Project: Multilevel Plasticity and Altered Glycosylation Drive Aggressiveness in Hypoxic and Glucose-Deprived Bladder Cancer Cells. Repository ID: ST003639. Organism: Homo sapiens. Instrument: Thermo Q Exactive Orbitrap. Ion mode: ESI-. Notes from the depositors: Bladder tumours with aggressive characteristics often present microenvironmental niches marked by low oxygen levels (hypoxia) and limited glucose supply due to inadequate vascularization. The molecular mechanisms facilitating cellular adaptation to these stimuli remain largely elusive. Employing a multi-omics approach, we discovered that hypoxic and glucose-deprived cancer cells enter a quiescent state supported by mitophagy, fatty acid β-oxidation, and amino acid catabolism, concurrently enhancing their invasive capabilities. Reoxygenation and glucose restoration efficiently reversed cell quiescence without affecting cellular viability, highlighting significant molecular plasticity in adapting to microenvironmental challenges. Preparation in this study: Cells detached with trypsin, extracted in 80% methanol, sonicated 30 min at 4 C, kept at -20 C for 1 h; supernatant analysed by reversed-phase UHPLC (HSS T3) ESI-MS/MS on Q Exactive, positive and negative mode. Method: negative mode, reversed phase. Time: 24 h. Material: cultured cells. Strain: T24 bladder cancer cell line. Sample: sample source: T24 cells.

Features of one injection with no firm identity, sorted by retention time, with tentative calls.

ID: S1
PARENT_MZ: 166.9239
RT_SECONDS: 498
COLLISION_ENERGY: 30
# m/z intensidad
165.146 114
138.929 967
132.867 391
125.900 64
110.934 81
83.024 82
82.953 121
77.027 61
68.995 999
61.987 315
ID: Reads as inorganic or metal-containing ion. (p = 0.80)

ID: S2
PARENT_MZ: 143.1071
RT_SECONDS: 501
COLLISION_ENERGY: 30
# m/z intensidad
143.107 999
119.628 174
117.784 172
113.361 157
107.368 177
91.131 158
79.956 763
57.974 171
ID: Reads as inorganic or metal-containing ion. A better scan would help confirm this. (p = 0.78) The spectrum may be mixed.

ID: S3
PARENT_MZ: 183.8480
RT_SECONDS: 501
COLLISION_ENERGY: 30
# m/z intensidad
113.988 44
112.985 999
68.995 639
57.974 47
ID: Reads as inorganic or metal-containing ion. (p = 0.80) The spectrum may be mixed.

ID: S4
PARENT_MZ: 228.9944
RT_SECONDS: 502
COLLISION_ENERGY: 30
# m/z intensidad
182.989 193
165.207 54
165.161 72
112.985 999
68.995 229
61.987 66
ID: Composition C4H3F6O4-; not identified further. A better scan would help confirm this.

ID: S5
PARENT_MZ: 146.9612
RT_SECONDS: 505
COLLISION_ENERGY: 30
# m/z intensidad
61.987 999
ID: Reads as inorganic or metal-containing ion. (p = 0.80) The spectrum may be mixed.

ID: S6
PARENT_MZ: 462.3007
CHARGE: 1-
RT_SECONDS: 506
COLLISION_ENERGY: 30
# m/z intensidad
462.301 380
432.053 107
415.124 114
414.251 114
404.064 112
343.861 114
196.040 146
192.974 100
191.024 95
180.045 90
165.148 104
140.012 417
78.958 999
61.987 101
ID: Best ion formula, uncertain: C23H45NO6P-. A better scan would help confirm this.

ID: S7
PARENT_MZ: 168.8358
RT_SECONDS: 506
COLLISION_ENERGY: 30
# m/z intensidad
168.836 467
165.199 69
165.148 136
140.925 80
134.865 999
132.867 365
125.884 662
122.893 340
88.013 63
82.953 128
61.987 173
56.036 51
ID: Reads as inorganic or metal-containing ion. (p = 0.80)

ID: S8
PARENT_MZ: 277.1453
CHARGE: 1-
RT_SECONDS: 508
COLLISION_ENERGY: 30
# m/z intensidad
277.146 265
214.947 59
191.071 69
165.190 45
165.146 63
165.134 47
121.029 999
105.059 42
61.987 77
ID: Composition C16H21O4-; not identified further. A better scan would help confirm this.

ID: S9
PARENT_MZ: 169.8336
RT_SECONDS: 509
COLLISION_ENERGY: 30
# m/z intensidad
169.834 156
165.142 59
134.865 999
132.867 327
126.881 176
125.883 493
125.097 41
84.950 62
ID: Reads as inorganic or metal-containing ion. (p = 0.80)

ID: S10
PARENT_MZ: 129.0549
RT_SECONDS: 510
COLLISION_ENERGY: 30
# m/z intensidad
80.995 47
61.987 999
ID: Best ion formula, uncertain: C6H9O3-. Much of the strong signal is not assigned to this ion.

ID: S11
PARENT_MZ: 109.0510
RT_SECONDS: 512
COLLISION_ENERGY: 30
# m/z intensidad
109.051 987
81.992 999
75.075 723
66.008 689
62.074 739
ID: Best ion formula, uncertain: C3H9O4-. A better scan would help confirm this. Much of the strong signal is not assigned to this ion.

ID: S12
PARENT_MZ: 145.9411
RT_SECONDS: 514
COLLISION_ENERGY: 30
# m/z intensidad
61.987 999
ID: Reads as inorganic or metal-containing ion. (p = 0.80) The spectrum may be mixed.

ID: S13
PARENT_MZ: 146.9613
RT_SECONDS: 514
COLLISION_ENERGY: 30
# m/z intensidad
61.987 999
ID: Reads as inorganic or metal-containing ion. (p = 0.80) The spectrum may be mixed.

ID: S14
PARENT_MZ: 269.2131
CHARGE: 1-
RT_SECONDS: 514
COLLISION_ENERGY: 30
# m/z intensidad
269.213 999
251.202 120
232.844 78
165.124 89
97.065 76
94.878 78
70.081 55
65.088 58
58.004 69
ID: Best ion formula, uncertain: C16H29O3-. A better scan would help confirm this.

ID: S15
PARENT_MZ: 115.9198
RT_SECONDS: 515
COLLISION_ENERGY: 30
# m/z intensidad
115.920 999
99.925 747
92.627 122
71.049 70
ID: Reads as inorganic or metal-containing ion. A better scan would help confirm this. (p = 0.78)
